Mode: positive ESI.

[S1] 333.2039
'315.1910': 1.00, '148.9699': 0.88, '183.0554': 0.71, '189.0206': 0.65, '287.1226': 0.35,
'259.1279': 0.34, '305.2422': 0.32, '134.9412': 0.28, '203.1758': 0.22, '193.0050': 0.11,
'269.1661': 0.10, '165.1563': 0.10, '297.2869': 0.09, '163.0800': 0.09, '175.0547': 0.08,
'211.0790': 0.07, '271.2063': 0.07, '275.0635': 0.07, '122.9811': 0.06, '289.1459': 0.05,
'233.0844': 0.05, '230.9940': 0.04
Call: Best ion formula, uncertain: C20H29O4+. Much of the strong signal is not assigned to this ion. RT = 14.7 min

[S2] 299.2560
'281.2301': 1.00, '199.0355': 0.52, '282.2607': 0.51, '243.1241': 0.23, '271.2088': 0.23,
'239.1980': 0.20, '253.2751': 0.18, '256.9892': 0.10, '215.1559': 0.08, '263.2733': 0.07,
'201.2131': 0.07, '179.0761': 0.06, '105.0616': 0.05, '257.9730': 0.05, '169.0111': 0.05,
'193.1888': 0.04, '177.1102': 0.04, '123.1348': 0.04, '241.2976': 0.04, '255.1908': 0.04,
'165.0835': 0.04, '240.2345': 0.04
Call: Best ion formula, uncertain: C18H35O3+. Much of the strong signal is not assigned to this ion. RT = 14.5 min

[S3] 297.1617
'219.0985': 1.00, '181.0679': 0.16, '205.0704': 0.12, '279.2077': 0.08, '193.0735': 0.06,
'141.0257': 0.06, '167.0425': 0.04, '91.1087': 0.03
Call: Ion formula C23H21+; adduct and structure open. A better scan would help confirm this. Much of the strong signal is not assigned to this ion. RT = 14.9 min

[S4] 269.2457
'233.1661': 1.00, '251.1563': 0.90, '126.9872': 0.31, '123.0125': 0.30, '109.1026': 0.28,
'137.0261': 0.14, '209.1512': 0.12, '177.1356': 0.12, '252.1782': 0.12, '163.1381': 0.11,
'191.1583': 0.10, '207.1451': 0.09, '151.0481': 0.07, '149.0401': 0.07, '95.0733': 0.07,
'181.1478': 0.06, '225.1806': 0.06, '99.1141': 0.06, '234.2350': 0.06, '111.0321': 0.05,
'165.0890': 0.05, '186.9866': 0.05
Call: Ion formula C17H33O2+; adduct and structure open. A better scan would help confirm this. Much of the strong signal is not assigned to this ion. RT = 14.2 min

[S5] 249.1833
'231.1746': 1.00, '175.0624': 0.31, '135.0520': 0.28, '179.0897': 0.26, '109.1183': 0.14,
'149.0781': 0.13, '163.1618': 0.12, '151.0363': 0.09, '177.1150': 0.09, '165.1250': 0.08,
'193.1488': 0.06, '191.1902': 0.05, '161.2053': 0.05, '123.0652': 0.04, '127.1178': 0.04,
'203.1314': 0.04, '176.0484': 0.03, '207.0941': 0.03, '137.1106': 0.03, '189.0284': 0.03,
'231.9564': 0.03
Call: Ion C16H25O2+, likely [M+H]+ of C16H24O2; structure open. Much of the strong signal is not assigned to this ion. RT = 15.1 min

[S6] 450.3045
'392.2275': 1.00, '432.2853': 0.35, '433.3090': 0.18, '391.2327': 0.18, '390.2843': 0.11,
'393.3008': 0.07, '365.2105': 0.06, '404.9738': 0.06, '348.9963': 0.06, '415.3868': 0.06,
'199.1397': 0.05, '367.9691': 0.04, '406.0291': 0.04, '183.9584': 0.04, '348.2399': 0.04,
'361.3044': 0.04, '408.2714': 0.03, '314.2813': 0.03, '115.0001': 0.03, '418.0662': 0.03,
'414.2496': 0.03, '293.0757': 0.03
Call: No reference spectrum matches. No formula scored well. Precursor loses C3H9N to 391.2327, C2H4O2 to 390.2843. RT = 13.4 min

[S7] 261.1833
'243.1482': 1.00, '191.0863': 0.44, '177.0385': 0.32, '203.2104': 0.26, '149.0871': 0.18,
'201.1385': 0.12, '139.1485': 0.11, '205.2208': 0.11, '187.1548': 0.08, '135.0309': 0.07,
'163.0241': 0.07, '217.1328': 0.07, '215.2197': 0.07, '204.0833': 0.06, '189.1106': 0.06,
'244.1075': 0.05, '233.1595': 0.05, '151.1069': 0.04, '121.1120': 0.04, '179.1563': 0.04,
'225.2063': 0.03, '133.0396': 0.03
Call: Ion formula C17H25O2+; adduct and structure open. A better scan would help confirm this. Much of the strong signal is not assigned to this ion. RT = 14.5 min

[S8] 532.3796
'277.2148': 1.00 [C18H29O2+], '133.0854': 0.97, '165.0903': 0.50 [C10H13O2+], '233.1891': 0.48 [C16H25O+], '177.1116': 0.29,
'403.2305': 0.29 [C20H35O8+], '121.0642': 0.28 [C8H9O+], '209.1165': 0.26 [C12H17O3+], '147.0797': 0.13 [C10H11O+], '515.3522': 0.13,
'321.2408': 0.11, '128.9524': 0.07, '221.1374': 0.06, '315.1782': 0.06 [C16H27O6+], '191.1061': 0.05 [C12H15O2+],
'149.0961': 0.04 [C10H13O+], '211.1310': 0.04, '131.0695': 0.04, '498.2489': 0.03, '469.7410': 0.03,
'348.8455': 0.03, '246.7510': 0.03
Call: Likely CC(C)(C)CC(C)(C)c1ccc(OCCOCCOCCOCCOCCOCCOCCO)cc1 (C28H50O8, [M+NH4]+). Likely class: Benzene and substituted derivatives. RT = 14.3 min.
Structure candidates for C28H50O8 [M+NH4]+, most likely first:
CC(C)(C)CC(C)(C)c1ccc(OCCOCCOCCOCCOCCOCCOCCO)cc1 73%
other 27%

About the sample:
Species: Homo sapiens
Instrument: LTQ Orbitrap Velos
Method: lipidomics, positive mode
Treatment: MERS-CoV expressing RFP infection
Time: 0 hours
Material: Calu-3 2B4 cells
Data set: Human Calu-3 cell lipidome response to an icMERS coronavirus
